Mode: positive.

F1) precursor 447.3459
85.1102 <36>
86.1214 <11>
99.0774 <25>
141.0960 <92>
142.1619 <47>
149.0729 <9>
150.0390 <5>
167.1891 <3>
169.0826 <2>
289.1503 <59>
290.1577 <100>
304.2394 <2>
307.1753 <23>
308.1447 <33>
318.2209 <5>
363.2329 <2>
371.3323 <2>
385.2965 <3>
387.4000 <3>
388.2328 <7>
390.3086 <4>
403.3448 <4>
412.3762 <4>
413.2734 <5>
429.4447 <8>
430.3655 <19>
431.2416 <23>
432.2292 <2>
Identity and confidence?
Ion formula probably C28H47O4+. Some main peaks are unassigned, so the spectrum may be mixed. Elutes at 1654 s.

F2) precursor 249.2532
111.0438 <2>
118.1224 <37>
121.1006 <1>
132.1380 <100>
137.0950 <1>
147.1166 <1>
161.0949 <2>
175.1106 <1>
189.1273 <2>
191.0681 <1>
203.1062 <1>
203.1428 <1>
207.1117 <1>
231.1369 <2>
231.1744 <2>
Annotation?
Low-mass fragments fit 132.1380 C7H18NO+, 118.1224 C6H16NO+. Elutes at 1654 s.

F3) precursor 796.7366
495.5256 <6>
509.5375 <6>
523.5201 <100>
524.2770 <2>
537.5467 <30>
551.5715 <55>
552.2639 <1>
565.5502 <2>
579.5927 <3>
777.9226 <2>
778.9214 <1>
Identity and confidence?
Composition C49H98NO6+; not identified further. A better scan would help confirm this. Elutes at 1665 s.

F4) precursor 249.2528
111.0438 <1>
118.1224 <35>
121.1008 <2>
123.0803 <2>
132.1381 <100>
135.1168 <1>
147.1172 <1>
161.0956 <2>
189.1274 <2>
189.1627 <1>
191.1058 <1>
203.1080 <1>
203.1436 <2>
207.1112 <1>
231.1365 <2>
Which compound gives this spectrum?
Low-mass fragments fit 132.1381 C7H18NO+, 118.1224 C6H16NO+. Elutes at 1665 s.

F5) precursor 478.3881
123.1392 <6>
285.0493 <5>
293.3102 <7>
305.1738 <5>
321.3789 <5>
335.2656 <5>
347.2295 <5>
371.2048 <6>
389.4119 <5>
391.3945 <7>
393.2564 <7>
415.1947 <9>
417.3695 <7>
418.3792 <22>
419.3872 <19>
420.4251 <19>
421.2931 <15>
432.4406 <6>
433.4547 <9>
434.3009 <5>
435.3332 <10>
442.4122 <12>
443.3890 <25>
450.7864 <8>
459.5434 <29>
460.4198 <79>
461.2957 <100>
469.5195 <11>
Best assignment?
Ion formula probably C29H52NO4+. Elutes at 1633 s.

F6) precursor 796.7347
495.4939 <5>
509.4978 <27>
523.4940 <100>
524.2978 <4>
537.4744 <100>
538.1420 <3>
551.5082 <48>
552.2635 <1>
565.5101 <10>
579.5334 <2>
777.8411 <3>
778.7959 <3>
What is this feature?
Ion formula probably C49H98NO6+. A better scan would help confirm this. Elutes at 1657 s.

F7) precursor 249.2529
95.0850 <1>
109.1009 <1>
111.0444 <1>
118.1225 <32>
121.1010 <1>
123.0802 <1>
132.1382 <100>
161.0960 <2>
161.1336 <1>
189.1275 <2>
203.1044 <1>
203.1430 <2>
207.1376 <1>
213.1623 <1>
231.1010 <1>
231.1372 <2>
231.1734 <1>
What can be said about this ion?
Low-mass fragments fit 132.1382 C7H18NO+, 118.1225 C6H16NO+. Elutes at 1628 s.

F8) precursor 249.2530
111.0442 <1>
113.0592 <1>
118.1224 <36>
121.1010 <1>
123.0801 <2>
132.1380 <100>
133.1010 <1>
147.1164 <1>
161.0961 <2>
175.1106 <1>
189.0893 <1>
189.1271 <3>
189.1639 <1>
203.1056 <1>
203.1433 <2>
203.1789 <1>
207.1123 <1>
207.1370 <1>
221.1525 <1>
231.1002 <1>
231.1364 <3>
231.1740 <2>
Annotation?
Low-mass fragments fit 132.1380 C7H18NO+, 118.1224 C6H16NO+. Elutes at 1617 s.

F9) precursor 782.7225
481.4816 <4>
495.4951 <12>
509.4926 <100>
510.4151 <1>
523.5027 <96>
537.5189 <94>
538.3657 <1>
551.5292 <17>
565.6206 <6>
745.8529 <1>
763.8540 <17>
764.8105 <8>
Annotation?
Ion formula probably C48H96NO6+. Elutes at 1653 s.

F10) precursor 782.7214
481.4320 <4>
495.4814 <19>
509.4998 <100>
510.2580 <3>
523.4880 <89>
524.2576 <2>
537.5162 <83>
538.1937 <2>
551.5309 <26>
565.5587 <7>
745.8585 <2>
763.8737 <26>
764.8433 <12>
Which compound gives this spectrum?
Ion formula probably C48H96NO6+. A better scan would help confirm this. Elutes at 1644 s.

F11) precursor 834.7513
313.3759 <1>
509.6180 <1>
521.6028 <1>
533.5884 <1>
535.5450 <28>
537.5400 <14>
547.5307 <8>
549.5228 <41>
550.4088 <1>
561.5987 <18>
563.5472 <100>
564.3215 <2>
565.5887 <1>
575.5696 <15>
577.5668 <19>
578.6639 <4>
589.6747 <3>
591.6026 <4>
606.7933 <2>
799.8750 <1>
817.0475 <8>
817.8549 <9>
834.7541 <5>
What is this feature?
Composition C52H100NO6+; not identified further. A better scan would help confirm this. Elutes at 1658 s.

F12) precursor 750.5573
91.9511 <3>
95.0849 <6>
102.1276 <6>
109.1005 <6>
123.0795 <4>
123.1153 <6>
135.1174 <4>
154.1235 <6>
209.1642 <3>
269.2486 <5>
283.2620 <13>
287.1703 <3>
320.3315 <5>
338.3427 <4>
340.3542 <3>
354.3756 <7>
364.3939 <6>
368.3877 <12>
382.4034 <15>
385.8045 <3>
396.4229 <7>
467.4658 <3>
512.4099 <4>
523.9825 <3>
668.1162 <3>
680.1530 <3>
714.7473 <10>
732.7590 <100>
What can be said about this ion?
Low-mass fragments fit 109.1005 C8H13+, 102.1276 C6H16N+, 95.0849 C7H11+. Elutes at 1645 s.

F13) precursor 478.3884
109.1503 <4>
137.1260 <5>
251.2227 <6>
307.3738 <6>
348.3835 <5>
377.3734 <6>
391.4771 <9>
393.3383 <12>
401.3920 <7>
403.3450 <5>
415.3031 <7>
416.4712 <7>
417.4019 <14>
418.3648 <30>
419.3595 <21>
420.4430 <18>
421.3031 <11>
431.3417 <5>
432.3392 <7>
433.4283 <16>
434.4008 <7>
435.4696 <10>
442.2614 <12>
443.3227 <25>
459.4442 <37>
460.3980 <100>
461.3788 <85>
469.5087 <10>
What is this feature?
Ion formula probably C29H52NO4+. Some main peaks are unassigned, so the spectrum may be mixed. Elutes at 1645 s.

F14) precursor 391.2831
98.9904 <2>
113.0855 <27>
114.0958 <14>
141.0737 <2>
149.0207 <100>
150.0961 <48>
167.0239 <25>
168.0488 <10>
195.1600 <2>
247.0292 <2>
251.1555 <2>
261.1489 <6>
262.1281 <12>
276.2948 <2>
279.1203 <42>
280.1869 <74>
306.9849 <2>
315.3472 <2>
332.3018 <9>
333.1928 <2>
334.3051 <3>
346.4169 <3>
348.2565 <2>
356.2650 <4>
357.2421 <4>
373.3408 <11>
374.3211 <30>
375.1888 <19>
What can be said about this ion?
Ion formula probably C24H39O4+. Some main peaks are unassigned, so the spectrum may be mixed. Elutes at 1629 s.

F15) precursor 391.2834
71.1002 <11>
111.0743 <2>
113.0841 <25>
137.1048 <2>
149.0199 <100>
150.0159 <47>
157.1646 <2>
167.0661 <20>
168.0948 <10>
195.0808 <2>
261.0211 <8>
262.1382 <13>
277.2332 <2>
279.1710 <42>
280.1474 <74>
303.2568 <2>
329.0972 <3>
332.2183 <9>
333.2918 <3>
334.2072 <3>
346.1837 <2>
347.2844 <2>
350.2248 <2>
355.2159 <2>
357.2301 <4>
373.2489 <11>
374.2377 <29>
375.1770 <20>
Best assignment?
Ion formula probably C24H39O4+. Some main peaks are unassigned, so the spectrum may be mixed. Elutes at 1651 s.

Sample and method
Mass spectrometer: LTQ Velos ETD
Study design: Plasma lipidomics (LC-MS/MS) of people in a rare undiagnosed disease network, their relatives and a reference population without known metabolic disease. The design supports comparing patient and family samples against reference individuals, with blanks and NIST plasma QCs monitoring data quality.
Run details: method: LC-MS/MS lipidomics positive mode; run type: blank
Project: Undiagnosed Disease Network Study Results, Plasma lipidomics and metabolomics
